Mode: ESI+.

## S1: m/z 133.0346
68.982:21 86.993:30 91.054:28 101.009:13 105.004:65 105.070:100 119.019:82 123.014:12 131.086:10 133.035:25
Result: Probably not a sample metabolite as such: magnesium adduct ion, MgC3H9O4+. Confidence 0.83. Retention time: 19.4 min.

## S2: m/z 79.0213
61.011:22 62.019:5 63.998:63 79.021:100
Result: Best structure, with high confidence: Dimethyl sulfoxide, C[S+](C)[O-] (C2H6OS, [M+H]+). Confidence 0.90. Retention time: 19.5 min.
Chance of each structure for C2H6OS [M+H]+: Dimethyl sulfoxide, C[S+](C)[O-] 0.90; not listed 0.10

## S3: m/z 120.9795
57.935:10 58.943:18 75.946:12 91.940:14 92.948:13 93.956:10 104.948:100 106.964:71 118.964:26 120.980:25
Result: Likely inorganic or metal-containing ion. Confidence 0.80. Retention time: 19.5 min.

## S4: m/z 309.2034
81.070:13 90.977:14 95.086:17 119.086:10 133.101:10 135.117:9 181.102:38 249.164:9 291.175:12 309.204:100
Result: Tentative composition C16H30NaO4+. This scan alone may not settle the call. Retention time: 19.5 min.

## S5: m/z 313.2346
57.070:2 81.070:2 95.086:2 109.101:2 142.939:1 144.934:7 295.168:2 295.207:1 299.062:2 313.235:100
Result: The ion is C16H34NaO4+. Another ion of the same compound would help confirm this. Retention time: 19.5 min.

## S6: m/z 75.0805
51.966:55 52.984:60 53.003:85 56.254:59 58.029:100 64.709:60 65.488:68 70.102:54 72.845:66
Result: Tentative composition C4H11O+. Retention time: 19.5 min.

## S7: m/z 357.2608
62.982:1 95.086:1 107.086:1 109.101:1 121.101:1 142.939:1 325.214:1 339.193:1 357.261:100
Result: Tentative composition C18H38NaO5+. Another ion of the same compound would help confirm this. Retention time: 19.5 min.

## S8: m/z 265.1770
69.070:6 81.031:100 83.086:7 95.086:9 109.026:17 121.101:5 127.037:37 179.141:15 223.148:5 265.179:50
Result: Small ions: 95.086 C7H11+, 83.086 C6H11+, 69.070 C5H9+. Retention time: 19.5 min.

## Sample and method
MS platform: Q Exactive HF
This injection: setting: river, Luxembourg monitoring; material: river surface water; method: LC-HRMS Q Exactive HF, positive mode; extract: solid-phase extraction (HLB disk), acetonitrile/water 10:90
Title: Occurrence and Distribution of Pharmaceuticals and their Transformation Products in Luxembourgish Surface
